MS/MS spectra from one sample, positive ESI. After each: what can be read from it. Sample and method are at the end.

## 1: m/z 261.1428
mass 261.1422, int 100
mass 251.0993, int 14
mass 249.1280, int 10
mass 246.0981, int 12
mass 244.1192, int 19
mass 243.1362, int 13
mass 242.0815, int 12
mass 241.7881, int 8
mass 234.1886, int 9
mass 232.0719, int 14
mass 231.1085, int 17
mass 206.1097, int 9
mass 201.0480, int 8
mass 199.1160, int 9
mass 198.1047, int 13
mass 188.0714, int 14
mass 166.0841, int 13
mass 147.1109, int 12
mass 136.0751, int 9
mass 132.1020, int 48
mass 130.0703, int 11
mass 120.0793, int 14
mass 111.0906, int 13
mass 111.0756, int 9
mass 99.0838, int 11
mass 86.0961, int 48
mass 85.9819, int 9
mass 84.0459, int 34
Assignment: Likely formula C11H20N2O5 ([M+H]+, ion C11H21N2O5+). Retention time: 125 s.

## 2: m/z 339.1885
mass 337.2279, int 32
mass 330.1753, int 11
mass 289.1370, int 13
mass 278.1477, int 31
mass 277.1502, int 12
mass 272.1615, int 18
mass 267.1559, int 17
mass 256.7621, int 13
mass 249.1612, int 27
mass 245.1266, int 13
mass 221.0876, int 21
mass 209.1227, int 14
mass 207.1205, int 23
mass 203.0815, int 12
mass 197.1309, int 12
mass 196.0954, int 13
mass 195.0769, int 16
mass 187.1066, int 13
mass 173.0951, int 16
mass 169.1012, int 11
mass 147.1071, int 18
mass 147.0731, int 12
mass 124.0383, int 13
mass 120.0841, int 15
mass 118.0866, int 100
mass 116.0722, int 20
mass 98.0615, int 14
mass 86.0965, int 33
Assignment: Tentative composition C17H27N2O5+. Another ion of the same compound would help confirm this. Retention time: 125 s.
Peak formulas, by exact mass: 86.0965 = C5H12N+; 118.0866 = C5H12NO2+; 124.0383 = C6H6NO2+; 169.1012 = C13H13+; 173.0951 = C12H13O+; 187.1066 = C8H15N2O3+; 195.0769 = C9H11N2O3+; 196.0954 = C10H14NO3+; 197.1309 = C15H17+; 207.1205 = C9H19O5+; 245.1266 = C14H17N2O2+; 249.1612 = C14H21N2O2+; 267.1559 = C15H23O4+; 277.1502 = C15H21N2O3+

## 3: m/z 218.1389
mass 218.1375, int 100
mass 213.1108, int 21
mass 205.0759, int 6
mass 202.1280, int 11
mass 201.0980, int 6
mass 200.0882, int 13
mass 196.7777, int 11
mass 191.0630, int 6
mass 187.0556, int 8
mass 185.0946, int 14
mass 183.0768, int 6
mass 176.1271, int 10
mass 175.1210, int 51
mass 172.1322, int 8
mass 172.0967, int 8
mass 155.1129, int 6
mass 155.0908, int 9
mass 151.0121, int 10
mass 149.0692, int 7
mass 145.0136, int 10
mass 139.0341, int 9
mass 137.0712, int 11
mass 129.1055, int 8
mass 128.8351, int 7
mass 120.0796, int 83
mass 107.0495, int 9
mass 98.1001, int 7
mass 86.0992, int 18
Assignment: Ion formula C10H20NO4+; adduct and structure open. This scan alone may not settle the call. Retention time: 126 s.

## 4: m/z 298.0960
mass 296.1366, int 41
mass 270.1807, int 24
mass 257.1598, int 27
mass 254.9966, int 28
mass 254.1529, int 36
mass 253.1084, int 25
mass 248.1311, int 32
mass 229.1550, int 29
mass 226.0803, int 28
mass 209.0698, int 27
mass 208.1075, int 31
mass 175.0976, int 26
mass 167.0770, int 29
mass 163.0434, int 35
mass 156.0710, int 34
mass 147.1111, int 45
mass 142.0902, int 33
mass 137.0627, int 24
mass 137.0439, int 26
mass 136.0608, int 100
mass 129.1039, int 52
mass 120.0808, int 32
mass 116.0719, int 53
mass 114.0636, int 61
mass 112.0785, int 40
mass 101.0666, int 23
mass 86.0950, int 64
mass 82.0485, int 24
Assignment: Ion formula C11H16N5O3S+; adduct and structure open. This scan alone may not settle the call. Retention time: 126 s.

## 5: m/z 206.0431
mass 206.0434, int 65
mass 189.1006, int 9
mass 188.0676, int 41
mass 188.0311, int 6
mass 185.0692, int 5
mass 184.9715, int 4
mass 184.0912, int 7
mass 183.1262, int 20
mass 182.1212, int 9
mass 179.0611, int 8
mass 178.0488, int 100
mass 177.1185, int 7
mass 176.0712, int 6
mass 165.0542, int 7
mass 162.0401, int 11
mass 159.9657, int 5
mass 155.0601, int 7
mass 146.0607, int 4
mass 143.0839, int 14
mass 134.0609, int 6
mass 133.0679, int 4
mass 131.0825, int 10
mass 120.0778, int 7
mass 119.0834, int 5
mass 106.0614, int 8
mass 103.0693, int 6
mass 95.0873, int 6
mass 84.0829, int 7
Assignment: Likely formula C10H7NO4 ([M+H]+, ion C10H8NO4+). Retention time: 126 s.
Candidates for C10H7NO4 [M+H]+, with the chance of each: xanthurenic acid, O=C(O)c1cc(O)c2cccc(O)c2n1: 22%; 6,8-dihydroxyisoquinoline-3-carboxylic acid, O=C(O)c1cc2cc(O)cc(O)c2cn1: 4%; none of these: 74%
Peak formulas, by exact mass: 134.0609 = C8H8NO+; 178.0488 = C9H8NO3+; 188.0311 = C10H6NO3+; 206.0434 = C10H8NO4+ precursor

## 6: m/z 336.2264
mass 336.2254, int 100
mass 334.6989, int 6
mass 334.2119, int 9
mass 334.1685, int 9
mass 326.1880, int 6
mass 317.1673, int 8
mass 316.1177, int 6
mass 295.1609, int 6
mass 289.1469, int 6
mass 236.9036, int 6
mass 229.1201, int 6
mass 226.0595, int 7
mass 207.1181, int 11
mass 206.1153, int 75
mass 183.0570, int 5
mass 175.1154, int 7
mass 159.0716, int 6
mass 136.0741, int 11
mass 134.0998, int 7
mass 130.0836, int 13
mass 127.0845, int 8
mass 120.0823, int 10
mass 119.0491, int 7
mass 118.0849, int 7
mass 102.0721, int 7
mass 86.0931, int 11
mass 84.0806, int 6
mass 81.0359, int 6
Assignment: Likely formula C18H29N3O3 ([M+H]+, ion C18H30N3O3+). This scan alone may not settle the call. Retention time: 127 s.
Peak formulas, by exact mass: 84.0806 = C5H10N+; 118.0849 = C5H12NO2+; 119.0491 = C8H7O+; 127.0845 = C6H11N2O+; 136.0741 = C8H10NO+; 206.1153 = C12H16NO2+; 229.1201 = C15H17O2+; 336.2254 = C18H30N3O3+ precursor

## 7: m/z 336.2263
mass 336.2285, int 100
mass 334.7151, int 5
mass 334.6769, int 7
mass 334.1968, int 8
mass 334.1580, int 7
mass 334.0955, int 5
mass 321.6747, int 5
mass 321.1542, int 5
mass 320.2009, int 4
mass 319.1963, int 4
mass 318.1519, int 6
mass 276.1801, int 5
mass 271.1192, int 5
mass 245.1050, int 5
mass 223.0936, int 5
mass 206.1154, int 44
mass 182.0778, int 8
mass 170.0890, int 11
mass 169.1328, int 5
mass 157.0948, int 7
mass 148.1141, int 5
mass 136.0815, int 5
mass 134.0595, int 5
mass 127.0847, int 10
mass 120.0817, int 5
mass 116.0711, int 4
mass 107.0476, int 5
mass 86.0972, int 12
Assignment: Likely formula C18H29N3O3 ([M+H]+, ion C18H30N3O3+). This scan alone may not settle the call. Retention time: 127 s.
Peak formulas, by exact mass: 86.0972 = C5H12N+; 107.0476 = C7H7O+; 116.0711 = C5H10NO2+; 120.0817 = C8H10N+; 127.0847 = C6H11N2O+; 134.0595 = C8H8NO+; 157.0948 = C7H13N2O2+; 169.1328 = C9H17N2O+; 206.1154 = C12H16NO2+; 319.1963 = C18H27N2O3+; 336.2285 = C18H30N3O3+ precursor

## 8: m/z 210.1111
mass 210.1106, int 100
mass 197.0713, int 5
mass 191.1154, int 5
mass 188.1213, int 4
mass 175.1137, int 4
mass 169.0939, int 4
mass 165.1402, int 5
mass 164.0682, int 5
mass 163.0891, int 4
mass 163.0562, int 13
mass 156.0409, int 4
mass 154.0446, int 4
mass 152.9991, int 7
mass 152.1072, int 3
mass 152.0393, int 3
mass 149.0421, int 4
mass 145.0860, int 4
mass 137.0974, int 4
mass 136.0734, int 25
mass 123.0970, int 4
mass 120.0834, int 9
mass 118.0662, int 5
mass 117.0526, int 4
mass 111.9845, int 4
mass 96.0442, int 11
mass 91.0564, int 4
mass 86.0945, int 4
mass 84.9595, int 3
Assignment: Likely formula C11H15NO3 ([M+H]+, ion C11H16NO3+). Retention time: 129 s.

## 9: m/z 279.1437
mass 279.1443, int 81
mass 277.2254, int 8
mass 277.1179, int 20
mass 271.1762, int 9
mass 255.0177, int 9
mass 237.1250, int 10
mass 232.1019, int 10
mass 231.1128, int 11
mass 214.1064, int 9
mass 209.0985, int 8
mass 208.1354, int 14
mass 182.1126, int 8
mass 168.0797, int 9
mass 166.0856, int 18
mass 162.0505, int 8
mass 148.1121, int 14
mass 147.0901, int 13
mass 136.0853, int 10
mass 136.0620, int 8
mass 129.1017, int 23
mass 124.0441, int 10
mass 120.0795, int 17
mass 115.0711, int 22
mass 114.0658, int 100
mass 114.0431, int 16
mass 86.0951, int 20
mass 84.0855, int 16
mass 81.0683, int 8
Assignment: Tentative composition C13H19N4O3+. This scan alone may not settle the call. Retention time: 130 s.
Peak formulas, by exact mass: 81.0683 = C6H9+; 86.0951 = C5H12N+; 114.0658 = C4H8N3O+; 120.0795 = C8H10N+; 129.1017 = C6H13N2O+; 136.0853 = C7H10N3+; 147.0901 = C9H11N2+; 148.1121 = C10H14N+; 166.0856 = C9H12NO2+; 168.0797 = C12H10N+; 279.1443 = C13H19N4O3+ precursor

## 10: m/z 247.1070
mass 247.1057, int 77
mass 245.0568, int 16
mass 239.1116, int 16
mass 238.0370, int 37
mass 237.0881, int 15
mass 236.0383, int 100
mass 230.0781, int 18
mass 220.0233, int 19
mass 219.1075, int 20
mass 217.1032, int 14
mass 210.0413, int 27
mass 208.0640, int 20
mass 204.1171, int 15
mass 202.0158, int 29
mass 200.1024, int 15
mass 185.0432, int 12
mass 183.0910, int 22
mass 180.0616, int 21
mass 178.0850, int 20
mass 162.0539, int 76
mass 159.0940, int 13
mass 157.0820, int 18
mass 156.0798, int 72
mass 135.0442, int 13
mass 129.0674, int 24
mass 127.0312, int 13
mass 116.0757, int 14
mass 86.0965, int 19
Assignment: Tentative composition C13H15N2O3+. This scan alone may not settle the call. Retention time: 130 s.

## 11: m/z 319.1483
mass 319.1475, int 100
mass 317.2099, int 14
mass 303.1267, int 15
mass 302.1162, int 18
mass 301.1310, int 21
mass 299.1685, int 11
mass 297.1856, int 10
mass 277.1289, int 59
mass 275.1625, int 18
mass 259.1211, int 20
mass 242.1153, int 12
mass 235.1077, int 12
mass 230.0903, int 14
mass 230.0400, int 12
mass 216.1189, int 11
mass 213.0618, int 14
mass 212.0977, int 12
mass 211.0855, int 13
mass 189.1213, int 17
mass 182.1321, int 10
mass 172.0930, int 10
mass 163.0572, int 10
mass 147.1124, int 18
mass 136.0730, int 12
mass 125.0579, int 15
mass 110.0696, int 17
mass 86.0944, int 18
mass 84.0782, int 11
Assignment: Tentative composition C14H19N6O3+. This scan alone may not settle the call. Retention time: 130 s.
Peak formulas, by exact mass: 86.0944 = C5H12N+; 110.0696 = C5H8N3+; 147.1124 = C6H15N2O2+; 230.0903 = C12H12N3O2+; 235.1077 = C12H15N2O3+; 275.1625 = C13H19N6O+; 277.1289 = C13H17N4O3+; 319.1475 = C14H19N6O3+ precursor

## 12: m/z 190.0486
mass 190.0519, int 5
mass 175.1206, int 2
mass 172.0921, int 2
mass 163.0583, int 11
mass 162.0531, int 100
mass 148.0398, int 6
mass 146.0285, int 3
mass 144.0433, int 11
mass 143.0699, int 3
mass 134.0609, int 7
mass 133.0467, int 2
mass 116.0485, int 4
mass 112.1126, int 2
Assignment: Likely Kynurenic acid, O=C(O)c1cc(=O)c2ccccc2[nH]1 (C10H7NO3, [M+H]+). Likely class: Quinolines and derivatives. Retention time: 133 s.
Candidates for C10H7NO3 [M+H]+, with the chance of each: Kynurenic acid, O=C(O)c1cc(=O)c2ccccc2[nH]1: 77%; 8-hydroxy-2-quinolinecarboxylic acid, O=C(O)c1ccc2cccc(O)c2n1: 5%; none of these: 18%
Peak formulas, by exact mass: 116.0485 = C8H6N+; 134.0609 = C8H8NO+; 144.0433 = C9H6NO+; 148.0398 = C8H6NO2+; 162.0531 = C9H8NO2+

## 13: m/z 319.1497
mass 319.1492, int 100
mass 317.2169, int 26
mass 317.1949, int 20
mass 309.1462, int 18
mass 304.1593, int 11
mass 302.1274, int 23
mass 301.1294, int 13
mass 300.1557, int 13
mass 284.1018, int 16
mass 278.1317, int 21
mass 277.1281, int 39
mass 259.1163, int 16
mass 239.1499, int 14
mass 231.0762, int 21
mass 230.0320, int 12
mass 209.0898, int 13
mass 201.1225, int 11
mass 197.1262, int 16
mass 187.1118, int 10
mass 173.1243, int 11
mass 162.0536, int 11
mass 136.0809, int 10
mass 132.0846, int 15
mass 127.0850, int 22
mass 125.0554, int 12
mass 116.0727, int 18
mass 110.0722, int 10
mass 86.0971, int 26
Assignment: Tentative composition C14H19N6O3+. This scan alone may not settle the call. Retention time: 134 s.

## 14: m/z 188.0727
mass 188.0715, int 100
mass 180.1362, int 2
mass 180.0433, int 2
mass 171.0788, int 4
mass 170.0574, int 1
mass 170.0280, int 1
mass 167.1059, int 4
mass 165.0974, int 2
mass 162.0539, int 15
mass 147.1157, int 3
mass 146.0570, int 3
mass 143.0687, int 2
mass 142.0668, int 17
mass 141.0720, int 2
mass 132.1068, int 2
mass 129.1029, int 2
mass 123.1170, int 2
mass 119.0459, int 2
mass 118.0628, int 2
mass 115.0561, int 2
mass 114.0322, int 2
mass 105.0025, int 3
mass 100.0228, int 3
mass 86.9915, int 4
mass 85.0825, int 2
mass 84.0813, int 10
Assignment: Tentative composition C8H14NO2S+. Retention time: 135 s.

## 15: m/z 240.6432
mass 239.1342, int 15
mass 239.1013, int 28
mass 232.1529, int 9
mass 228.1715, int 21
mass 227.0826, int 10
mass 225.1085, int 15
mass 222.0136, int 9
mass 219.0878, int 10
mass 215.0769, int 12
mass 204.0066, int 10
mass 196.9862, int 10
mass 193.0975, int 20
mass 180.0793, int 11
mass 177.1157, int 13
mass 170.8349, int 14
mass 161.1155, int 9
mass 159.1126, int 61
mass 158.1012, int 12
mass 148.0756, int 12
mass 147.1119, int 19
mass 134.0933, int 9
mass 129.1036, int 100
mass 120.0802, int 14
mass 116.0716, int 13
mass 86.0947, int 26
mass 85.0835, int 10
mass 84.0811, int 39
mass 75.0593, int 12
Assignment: No confident match or formula. Retention time: 135 s.

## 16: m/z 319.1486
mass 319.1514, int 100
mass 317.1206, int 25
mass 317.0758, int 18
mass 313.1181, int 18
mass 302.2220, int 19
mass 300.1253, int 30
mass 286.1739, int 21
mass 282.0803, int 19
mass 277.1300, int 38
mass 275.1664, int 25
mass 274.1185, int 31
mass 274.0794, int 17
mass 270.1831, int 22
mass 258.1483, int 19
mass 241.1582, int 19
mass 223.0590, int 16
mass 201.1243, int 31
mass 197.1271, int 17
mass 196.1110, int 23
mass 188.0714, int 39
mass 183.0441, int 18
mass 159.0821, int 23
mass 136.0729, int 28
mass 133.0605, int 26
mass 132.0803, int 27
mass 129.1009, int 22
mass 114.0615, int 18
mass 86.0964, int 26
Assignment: Tentative composition C14H19N6O3+. This scan alone may not settle the call. Retention time: 135 s.

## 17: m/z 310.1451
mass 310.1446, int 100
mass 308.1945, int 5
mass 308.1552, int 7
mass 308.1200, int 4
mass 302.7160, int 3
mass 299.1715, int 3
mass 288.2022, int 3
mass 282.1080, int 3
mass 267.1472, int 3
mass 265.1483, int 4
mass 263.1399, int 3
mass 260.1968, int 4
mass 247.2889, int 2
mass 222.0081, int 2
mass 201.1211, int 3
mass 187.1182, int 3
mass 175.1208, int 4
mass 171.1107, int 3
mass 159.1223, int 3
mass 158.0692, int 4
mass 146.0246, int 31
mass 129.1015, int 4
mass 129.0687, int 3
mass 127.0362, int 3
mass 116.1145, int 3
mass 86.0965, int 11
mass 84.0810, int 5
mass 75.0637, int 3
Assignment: By mass alone: 86.0965 C5H12N+, 84.0810 C5H10N+. Commonly read as 86.0965 (leucine or isoleucine immonium), 84.0810 (lysine or pipecolate immonium), though other structures fit. Retention time: 136 s.

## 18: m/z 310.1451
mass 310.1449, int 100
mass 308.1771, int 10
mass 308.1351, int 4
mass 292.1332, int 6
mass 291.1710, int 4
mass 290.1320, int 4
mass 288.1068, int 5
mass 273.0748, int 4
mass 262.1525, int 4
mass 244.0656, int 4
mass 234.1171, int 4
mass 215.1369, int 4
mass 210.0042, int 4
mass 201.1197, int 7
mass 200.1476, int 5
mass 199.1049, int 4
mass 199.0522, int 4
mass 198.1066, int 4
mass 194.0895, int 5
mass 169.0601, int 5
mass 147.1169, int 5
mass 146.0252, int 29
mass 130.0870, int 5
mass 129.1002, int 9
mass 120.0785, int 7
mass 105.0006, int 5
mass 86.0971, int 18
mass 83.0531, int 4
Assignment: Precursor loses H2O to 292.1332. By mass alone: 86.0971 C5H12N+. Commonly read as 86.0971 (leucine or isoleucine immonium), though other structures fit. Retention time: 137 s.

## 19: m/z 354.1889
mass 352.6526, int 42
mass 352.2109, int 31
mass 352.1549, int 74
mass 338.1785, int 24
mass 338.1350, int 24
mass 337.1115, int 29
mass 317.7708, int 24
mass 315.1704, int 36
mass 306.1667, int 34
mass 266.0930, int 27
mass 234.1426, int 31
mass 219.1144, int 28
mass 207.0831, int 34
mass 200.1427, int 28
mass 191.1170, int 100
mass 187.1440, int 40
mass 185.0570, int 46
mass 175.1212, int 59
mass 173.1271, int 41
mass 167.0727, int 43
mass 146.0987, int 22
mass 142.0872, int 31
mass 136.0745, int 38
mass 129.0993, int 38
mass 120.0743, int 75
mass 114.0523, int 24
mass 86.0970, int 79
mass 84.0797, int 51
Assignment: By mass alone: 142.0872 C7H12NO2+, 86.0970 C5H12N+, 84.0797 C5H10N+. Commonly read as 86.0970 (leucine or isoleucine immonium), 84.0797 (lysine or pipecolate immonium), though other structures fit. Retention time: 138 s.

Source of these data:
Species: Mus musculus
Acquired on: maXis
Preparation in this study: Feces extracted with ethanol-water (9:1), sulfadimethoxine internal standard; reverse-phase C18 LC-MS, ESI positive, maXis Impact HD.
Treatment: normal chow diet
Extract: ethanol-water (9:1)
Time: 6 months
Material: feces
Antibiotics: none
Method: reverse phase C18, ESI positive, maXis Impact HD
Strain: C57Bl/6
Study: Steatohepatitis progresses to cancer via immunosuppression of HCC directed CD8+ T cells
